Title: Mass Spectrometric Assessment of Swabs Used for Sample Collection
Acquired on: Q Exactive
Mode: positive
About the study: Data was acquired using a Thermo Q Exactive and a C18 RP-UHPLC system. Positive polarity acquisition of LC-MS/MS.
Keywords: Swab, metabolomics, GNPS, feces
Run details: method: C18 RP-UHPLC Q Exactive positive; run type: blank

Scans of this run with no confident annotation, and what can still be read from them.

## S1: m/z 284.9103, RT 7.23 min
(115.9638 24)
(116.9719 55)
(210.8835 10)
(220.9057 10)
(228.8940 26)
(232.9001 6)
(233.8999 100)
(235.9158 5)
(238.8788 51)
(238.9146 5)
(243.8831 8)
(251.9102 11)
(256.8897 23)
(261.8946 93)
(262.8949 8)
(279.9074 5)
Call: Likely inorganic or metal-containing ion. Confidence 0.80.

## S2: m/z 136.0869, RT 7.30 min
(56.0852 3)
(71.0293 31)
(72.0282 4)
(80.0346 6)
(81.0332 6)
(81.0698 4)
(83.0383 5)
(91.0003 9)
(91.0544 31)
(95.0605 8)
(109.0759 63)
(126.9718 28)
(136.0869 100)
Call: The ion is C7H10N3+. This scan alone may not settle the call.

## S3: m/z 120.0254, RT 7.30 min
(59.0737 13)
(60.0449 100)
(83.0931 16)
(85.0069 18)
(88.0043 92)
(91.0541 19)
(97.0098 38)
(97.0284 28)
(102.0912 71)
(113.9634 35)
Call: Formula: undetermined. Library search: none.

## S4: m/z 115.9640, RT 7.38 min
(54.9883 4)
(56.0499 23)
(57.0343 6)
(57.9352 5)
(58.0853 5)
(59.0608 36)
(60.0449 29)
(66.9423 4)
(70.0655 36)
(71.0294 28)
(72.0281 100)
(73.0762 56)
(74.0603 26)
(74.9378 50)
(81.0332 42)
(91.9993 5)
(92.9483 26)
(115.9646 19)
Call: Formula: undetermined. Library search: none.

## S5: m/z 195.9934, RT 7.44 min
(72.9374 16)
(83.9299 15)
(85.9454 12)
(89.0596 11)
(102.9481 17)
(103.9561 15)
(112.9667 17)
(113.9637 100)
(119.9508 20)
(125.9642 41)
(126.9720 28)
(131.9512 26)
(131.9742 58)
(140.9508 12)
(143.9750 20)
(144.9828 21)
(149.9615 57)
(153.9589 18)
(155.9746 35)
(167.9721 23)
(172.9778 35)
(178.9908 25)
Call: Likely inorganic or metal-containing ion. Confidence 0.80.

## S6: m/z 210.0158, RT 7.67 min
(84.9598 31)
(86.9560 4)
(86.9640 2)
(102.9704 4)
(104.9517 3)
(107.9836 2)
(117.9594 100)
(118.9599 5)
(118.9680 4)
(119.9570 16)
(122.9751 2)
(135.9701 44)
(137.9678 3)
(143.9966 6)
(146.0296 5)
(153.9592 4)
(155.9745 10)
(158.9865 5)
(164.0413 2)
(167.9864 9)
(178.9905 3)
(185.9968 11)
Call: Likely inorganic or metal-containing ion. Confidence 0.80.

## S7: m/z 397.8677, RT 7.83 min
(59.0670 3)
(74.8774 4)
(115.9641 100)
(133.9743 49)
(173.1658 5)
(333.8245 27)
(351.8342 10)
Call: Likely inorganic or metal-containing ion. Confidence 0.80.

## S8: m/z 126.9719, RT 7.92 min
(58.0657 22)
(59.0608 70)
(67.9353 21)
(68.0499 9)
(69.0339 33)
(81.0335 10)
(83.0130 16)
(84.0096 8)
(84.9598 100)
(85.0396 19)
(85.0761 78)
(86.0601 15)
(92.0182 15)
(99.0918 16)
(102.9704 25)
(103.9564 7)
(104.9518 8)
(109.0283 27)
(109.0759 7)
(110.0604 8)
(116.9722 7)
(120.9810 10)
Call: Formula: undetermined. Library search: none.

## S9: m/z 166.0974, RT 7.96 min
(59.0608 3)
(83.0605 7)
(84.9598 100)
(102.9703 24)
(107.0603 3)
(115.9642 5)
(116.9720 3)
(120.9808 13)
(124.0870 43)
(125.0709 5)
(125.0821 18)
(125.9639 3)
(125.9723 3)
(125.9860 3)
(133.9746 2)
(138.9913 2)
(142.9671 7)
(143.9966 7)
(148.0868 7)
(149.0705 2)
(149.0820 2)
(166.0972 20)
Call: Tentative composition C8H12N3O+. Much of the strong signal is not assigned to this ion.

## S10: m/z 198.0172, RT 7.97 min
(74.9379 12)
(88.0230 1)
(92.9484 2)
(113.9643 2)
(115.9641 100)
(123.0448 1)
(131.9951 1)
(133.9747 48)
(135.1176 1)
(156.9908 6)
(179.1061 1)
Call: Likely inorganic or metal-containing ion. Confidence 0.80.

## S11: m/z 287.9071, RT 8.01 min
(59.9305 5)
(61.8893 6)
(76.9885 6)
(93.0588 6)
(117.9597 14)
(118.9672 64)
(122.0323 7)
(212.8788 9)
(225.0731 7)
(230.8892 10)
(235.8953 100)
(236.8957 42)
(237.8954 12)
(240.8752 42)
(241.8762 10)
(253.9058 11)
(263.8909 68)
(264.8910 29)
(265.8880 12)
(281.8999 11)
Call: Likely inorganic or metal-containing ion. Confidence 0.80.

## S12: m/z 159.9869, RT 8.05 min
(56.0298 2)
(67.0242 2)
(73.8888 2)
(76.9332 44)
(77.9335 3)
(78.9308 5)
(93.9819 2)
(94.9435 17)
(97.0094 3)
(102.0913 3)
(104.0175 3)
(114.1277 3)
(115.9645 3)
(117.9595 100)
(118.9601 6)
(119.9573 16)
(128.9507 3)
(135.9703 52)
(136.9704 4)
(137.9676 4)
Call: Likely inorganic or metal-containing ion. Confidence 0.65.

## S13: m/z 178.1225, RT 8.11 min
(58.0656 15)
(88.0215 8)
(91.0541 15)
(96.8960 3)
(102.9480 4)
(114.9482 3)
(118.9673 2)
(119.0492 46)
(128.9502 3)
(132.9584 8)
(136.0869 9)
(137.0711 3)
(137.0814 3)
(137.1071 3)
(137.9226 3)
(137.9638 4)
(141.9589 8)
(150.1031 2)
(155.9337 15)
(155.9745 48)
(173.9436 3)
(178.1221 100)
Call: Ion C11H16NO+, likely [M]+ of C11H16NO; structure open.

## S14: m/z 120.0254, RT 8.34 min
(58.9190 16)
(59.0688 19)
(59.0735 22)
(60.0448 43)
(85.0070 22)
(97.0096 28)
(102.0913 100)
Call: Formula: undetermined. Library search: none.

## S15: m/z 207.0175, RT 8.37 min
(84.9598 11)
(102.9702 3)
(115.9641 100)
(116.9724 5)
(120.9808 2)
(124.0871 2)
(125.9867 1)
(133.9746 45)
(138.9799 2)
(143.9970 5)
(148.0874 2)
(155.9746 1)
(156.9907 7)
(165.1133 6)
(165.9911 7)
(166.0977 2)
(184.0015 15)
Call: Likely inorganic or metal-containing ion. This scan alone may not settle the call. Confidence 0.78.

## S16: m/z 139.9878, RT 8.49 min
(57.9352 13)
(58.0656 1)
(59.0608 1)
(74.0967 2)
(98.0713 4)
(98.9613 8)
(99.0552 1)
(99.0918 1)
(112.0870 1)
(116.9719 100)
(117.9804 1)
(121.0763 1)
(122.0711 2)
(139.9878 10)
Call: Likely nickel adduct ion: NiC4H6N2+. Confidence 0.60.

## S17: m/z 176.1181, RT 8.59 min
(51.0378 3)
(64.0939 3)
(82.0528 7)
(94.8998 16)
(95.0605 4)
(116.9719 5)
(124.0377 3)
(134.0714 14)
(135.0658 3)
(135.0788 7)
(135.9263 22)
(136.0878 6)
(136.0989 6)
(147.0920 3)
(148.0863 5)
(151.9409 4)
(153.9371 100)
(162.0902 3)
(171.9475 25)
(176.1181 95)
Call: Tentative composition C10H14N3+. The call may need more than this one scan.

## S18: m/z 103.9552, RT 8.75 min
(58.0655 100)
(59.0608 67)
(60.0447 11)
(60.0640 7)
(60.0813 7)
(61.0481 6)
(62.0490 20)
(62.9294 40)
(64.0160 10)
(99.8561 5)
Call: Formula: undetermined. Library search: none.

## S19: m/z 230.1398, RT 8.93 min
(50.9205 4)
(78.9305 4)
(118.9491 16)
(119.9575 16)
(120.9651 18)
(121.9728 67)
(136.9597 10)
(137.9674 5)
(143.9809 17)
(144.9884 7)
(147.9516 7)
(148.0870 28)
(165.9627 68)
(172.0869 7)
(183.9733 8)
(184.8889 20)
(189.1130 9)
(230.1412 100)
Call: Tentative composition C12H16N5+. This ion alone may not settle the call. Much of the strong signal is not assigned to this ion.

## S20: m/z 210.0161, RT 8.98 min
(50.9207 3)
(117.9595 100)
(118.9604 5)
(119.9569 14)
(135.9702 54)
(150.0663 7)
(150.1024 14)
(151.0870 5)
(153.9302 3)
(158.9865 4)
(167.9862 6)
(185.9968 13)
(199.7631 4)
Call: Likely inorganic or metal-containing ion. Confidence 0.80.

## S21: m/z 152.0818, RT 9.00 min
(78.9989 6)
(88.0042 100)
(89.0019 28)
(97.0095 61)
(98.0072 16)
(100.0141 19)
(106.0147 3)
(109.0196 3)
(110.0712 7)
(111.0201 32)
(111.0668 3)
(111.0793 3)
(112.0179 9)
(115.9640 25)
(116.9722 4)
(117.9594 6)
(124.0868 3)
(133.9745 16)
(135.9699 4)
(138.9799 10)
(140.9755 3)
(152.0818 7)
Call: Tentative composition C7H10N3O+. The call may need more than this one scan. Much of the strong signal is not assigned to this ion.

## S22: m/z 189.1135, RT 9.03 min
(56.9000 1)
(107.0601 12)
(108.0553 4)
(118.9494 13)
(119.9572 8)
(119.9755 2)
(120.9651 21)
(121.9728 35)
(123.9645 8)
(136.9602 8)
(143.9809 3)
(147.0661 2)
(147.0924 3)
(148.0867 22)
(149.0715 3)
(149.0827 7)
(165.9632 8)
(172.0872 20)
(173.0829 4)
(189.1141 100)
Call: Likely inorganic or metal-containing ion. Confidence 0.80.
